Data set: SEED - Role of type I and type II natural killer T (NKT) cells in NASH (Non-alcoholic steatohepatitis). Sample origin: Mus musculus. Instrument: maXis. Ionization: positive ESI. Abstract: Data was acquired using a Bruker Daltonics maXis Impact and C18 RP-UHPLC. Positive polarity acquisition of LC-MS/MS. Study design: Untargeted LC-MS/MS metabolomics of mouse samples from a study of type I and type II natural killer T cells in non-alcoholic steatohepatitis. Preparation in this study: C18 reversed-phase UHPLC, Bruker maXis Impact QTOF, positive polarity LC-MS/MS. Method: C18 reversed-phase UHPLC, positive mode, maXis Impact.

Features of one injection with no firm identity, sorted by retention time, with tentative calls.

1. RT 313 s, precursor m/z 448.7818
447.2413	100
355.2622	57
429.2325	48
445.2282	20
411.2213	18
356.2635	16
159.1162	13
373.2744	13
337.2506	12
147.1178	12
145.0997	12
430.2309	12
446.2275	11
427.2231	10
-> Low-mass fragments fit 159.1162 C12H15+. No formula scored well. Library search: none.

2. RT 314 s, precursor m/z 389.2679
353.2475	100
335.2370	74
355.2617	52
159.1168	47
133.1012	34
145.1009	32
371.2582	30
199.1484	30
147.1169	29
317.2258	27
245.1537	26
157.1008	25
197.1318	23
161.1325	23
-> Tentatively CC(CCC(=O)O)C1CCC2C3C(=O)C(O)C4CC(O)CCC4(C)C3CCC12C or a related isomer (C24H38O5, [M+H-H2O]+). Likely class: Steroids and steroid derivatives. (p = 0.54).
Structure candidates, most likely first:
3,12-Diketocholanic acid, CC(CCC(=O)O)C1CCC2C3CCC4CC(=O)CCC4(C)C3CC(=O)C12C as [M+H]+, p=27%
CC(CCC(=O)O)C1CCC2C3C(=O)C(O)C4CC(O)CCC4(C)C3CCC12C as [M+H-H2O]+, p=6%
7-Ketodeoxycholic acid, CC(CCC(=O)O)C1CCC2C3C(=O)CC4CC(O)CCC4(C)C3CC(O)C12C as [M+H-H2O]+, p=4%
3,7-Diketocholanic acid, CC(CCC(=O)O)C1CCC2C3C(=O)CC4CC(=O)CCC4(C)C3CCC12C as [M+H]+, p=3%
CC(CCC(=O)O)C1CCC2C3C(=O)CC4CC(O)CCC4(C)C3C(O)CC12C as [M+H-H2O]+, p=3%
none of these, p=57%
Assigned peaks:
m/z 133.1012 C10H13+
m/z 145.1009 C11H13+
m/z 147.1169 C11H15+
m/z 157.1008 C12H13+
m/z 159.1168 C12H15+
m/z 161.1325 C12H17+
m/z 197.1318 C15H17+
m/z 199.1484 C15H19+
m/z 245.1537 C16H21O2+
m/z 317.2258 C24H29+ (loss of H8O4)
m/z 335.2370 C24H31O+ (loss of 3 H2O)
m/z 353.2475 C24H33O2+ (loss of 2 H2O)
m/z 371.2582 C24H35O3+ (loss of H2O)

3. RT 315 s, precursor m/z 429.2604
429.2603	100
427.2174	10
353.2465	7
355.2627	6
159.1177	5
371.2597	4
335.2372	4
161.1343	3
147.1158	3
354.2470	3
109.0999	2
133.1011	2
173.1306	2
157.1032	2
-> Likely formula C24H38O5 ([M+Na]+, ion C24H38NaO5+). Likely class: Steroids and steroid derivatives. (p = 0.92).
Structure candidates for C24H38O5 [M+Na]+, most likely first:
CC(CCC(=O)O)C1CCC2C3C(=O)C(O)C4CC(O)CCC4(C)C3CCC12C, p=6%
CC(CCC(=O)O)C1CCC2C3C(=CC(O)C12C)C1(C)CCC(O)CC1CC3O, p=5%
none of these, p=89%
Assigned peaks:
m/z 133.1011 C10H13+
m/z 159.1177 C12H15+
m/z 335.2372 C24H31O+ (loss of H7NaO4)
m/z 355.2627 C24H35O2+ (loss of H3NaO3)
m/z 371.2597 C24H35O3+ (loss of H3NaO2)
m/z 429.2603 precursor

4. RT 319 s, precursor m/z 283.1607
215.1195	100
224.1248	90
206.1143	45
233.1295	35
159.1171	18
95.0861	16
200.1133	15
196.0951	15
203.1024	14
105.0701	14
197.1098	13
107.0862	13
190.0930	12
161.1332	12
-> No formula scored well. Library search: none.

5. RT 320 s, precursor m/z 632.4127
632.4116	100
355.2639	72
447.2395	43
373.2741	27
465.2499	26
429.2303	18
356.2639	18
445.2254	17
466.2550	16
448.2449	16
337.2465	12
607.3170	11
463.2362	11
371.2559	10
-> No formula scored well. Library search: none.

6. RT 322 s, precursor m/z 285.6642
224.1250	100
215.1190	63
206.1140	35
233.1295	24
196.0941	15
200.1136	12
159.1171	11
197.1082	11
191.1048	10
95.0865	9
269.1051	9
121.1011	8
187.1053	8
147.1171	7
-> No formula scored well. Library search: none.

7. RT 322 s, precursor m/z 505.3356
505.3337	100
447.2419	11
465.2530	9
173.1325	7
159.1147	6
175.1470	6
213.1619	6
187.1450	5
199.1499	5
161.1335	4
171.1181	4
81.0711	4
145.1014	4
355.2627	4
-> Low-mass fragments fit 173.1325 C13H17+, 145.1014 C11H13+. No formula scored well. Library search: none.

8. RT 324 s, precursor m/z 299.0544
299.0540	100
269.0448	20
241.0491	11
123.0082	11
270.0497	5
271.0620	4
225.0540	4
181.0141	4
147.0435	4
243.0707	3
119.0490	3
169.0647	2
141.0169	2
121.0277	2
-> Tentatively Irilone, O=c1c(-c2ccc(O)cc2)coc2cc3c(c(O)c12)OCO3 (C16H10O6, [M+H]+). Likely class: Isoflavonoids. (p = 0.63).
Structure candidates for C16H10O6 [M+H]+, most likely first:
Irilone, O=c1c(-c2ccc(O)cc2)coc2cc3c(c(O)c12)OCO3, p=63%
8,9-dihydroxy-7-phenyl-[1,3]dioxolo[4,5-g]chromen-6-one, O=c1oc2cc3c(c(O)c2c(O)c1-c1ccccc1)OCO3, p=3%
none of these, p=34%
Assigned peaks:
m/z 119.0490 C8H7O+
m/z 121.0277 C7H5O2+
m/z 147.0435 C9H7O2+
m/z 169.0647 C12H9O+
m/z 181.0141 C8H5O5+
m/z 225.0540 C14H9O3+ (loss of C2H2O3)
m/z 241.0491 C14H9O4+ (loss of C2H2O2)
m/z 269.0448 C15H9O5+ (loss of CH2O)
m/z 299.0540 precursor

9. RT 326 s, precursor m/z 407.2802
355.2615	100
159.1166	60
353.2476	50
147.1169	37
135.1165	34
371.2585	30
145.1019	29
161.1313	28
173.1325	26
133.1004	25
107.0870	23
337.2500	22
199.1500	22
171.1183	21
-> Composition C24H39O5+; not identified further. Likely class: Steroids and steroid derivatives. (p = 1.00).
Assigned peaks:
m/z 133.1004 C10H13+
m/z 135.1165 C10H15+
m/z 145.1019 C11H13+
m/z 147.1169 C11H15+
m/z 159.1166 C12H15+
m/z 173.1325 C13H17+
m/z 353.2476 C24H33O2+ (loss of 3 H2O)
m/z 371.2585 C24H35O3+ (loss of 2 H2O)

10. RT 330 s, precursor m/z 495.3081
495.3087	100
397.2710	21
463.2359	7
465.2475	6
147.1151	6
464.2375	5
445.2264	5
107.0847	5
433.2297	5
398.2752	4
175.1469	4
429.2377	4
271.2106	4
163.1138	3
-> Tentative composition C29H44NaO5+. This ion alone may not settle the call.

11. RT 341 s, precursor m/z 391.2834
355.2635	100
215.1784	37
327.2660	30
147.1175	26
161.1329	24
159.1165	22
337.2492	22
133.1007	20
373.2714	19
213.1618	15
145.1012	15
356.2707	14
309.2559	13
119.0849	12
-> Likely formula C24H38O4 ([M+H]+, ion C24H39O4+). Likely class: Steroids and steroid derivatives. (p = 0.82).
Structure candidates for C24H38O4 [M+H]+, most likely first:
3alpha,12beta-Dihydroxy-5beta-chol-9(11)-en-24-oic Acid, CC(CCC(=O)O)C1CCC2C3CCC4CC(O)CCC4(C)C3=CC(O)C12C, p=30%
7beta-Hydroxy-12-oxo-5beta-cholan-24-oic Acid, CC(CCC(=O)O)C1CCC2C3C(O)CC4CCCCC4(C)C3CC(=O)C12C, p=8%
3a,7k-chenodeoxy-cholic-acid, CC(CCC(=O)O)C1CCC2C3C(=O)CC4CC(O)CCC4(C)C3CCC12C, p=5%
CC(CC(O)C(=O)O)C1CCC2C3CCC4CCCCC4(C)C3CC(=O)C12C, p=4%
none of these, p=53%
Assigned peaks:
m/z 119.0849 C9H11+
m/z 133.1007 C10H13+
m/z 145.1012 C11H13+
m/z 147.1175 C11H15+
m/z 159.1165 C12H15+
m/z 161.1329 C12H17+
m/z 215.1784 C16H23+
m/z 355.2635 C24H35O2+ (loss of 2 H2O)
m/z 356.2707 C24H36O2+•

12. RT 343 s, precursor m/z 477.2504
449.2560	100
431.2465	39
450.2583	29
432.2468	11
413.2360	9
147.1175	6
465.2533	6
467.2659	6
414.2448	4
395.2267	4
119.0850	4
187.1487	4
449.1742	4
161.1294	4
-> Precursor loses CO to 449.2560, CH2O2 to 431.2465. Low-mass fragments fit 147.1175 C11H15+. No formula scored well. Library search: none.

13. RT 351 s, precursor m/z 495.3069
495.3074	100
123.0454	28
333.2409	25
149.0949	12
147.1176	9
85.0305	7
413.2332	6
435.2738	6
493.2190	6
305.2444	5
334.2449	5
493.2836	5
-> Tentative composition C29H44NaO5+. This ion alone may not settle the call.

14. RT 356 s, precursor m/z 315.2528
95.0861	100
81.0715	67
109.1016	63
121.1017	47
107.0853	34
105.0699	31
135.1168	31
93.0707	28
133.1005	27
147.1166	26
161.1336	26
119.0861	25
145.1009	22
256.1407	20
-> Likely formula C18H34O4 ([M+H]+, ion C18H35O4+). (p = 0.89).
Structure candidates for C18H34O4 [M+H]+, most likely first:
18-hydroxy-(9,10)-epoxy-octadecanoate, O=C(O)CCCCCCCC1OC1CCCCCCCCO, p=11%
none of these, p=89%
Assigned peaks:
m/z 93.0707 C7H9+
m/z 95.0861 C7H11+
m/z 105.0699 C8H9+
m/z 107.0853 C8H11+
m/z 109.1016 C8H13+
m/z 119.0861 C9H11+
m/z 121.1017 C9H13+
m/z 133.1005 C10H13+
m/z 135.1168 C10H15+
m/z 145.1009 C11H13+
m/z 147.1166 C11H15+

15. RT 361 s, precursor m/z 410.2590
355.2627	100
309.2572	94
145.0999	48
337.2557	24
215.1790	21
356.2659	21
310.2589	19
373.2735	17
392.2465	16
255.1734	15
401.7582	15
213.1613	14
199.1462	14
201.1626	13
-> No formula scored well. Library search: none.

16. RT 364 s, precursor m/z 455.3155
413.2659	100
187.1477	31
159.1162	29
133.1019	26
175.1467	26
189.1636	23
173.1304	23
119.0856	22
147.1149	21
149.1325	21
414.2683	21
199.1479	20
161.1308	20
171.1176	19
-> Tentative composition C29H43O4+.

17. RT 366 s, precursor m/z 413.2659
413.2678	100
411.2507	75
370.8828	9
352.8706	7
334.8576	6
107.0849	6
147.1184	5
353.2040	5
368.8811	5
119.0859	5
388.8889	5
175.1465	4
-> Composition C24H38NaO4+; not identified further. A better scan would help confirm this.

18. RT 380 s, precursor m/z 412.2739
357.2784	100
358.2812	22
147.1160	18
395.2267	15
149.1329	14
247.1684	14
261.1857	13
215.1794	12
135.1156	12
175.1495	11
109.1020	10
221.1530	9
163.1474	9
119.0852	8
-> Low-mass fragments fit 163.1474 C12H19+, 149.1329 C11H17+, 119.0852 C9H11+. No formula scored well. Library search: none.

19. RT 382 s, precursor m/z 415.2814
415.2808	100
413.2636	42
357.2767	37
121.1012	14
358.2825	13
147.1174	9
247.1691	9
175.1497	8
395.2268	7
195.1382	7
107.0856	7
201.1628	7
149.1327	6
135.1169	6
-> Composition C24H40NaO4+; not identified further. Likely class: Steroids and steroid derivatives. (p = 1.00).
Assigned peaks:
m/z 107.0856 C8H11+
m/z 121.1012 C9H13+
m/z 135.1169 C10H15+
m/z 147.1174 C11H15+
m/z 149.1327 C11H17+
m/z 195.1382 C12H19O2+
m/z 201.1628 C15H21+
m/z 247.1691 C16H23O2+
m/z 357.2767 C22H38NaO2+ (loss of C2H2O2)
m/z 415.2808 precursor

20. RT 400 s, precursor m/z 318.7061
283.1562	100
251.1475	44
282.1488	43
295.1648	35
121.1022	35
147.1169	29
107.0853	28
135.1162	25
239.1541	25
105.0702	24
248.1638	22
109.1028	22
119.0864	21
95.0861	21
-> Low-mass fragments fit 107.0853 C8H11+, 105.0702 C8H9+, 95.0861 C7H11+. No formula scored well. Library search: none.

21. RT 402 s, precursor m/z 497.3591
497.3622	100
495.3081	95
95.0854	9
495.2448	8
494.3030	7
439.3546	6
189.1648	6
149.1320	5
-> Tentative composition C32H49O4+. A better scan would help confirm this.

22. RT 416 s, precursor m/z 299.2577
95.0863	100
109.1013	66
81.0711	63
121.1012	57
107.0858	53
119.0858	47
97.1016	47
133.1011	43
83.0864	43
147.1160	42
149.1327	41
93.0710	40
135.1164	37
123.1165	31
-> Tentatively the lipid FA 18:1;O (C18H34O3, [M+H]+). (p = 0.51).
Assigned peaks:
m/z 83.0864 C6H11+
m/z 95.0863 C7H11+
m/z 97.1016 C7H13+
m/z 107.0858 C8H11+
m/z 109.1013 C8H13+
m/z 119.0858 C9H11+
m/z 121.1012 C9H13+
m/z 123.1165 C9H15+
m/z 133.1011 C10H13+
m/z 135.1164 C10H15+
m/z 147.1160 C11H15+
m/z 149.1327 C11H17+

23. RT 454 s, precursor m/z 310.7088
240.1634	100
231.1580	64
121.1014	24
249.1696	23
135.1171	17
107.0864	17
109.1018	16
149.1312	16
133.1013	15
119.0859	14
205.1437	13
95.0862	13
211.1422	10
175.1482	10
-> Low-mass fragments fit 109.1018 C8H13+, 95.0862 C7H11+. No formula scored well. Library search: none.

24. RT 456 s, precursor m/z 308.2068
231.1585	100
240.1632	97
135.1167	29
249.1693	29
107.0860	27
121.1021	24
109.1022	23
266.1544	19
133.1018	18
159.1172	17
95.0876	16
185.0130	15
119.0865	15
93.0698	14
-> Low-mass fragments fit 133.1018 C10H13+, 107.0860 C8H11+, 93.0698 C7H9+. No formula scored well. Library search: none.

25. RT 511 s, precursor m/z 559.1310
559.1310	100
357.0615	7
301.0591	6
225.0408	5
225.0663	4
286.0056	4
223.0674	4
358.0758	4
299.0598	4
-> Likely siloxane background ion. A better scan would help confirm this. (p = 0.93)

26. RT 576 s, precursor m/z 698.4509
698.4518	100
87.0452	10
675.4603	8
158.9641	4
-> Likely siloxane background ion. A better scan would help confirm this. (p = 0.93)

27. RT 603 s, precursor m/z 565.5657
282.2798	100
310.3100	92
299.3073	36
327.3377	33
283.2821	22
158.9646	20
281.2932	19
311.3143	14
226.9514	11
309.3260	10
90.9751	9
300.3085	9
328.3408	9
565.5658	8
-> Tentative composition C36H73N2O2+. The call may need more than this one scan. (p = 0.83).
Structure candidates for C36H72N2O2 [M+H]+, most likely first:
N-[2-(hexadecanoylamino)ethyl]octadecanamide, CCCCCCCCCCCCCCCCCC(=O)NCCNC(=O)CCCCCCCCCCCCCCC, p=11%
CCCCCCCCCCCCCCCC(=O)NCCN(CC)C(=O)CCCCCCCCCCCCCCC (in silico), p=5%
none of these, p=84%
Assigned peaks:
m/z 282.2798 C18H36NO+
m/z 309.3260 C20H41N2+
m/z 310.3100 C20H40NO+
m/z 327.3377 C20H43N2O+
m/z 565.5658 precursor

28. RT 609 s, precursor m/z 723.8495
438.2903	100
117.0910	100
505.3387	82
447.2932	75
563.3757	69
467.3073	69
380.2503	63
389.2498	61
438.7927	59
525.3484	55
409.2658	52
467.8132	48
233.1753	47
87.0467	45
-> Low-mass fragments fit 117.0910 C6H13O2+. No formula scored well. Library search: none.

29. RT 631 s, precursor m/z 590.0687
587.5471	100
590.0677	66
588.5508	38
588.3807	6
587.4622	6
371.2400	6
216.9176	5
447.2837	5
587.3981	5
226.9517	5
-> Likely inorganic or metal-containing ion. (p = 0.80)
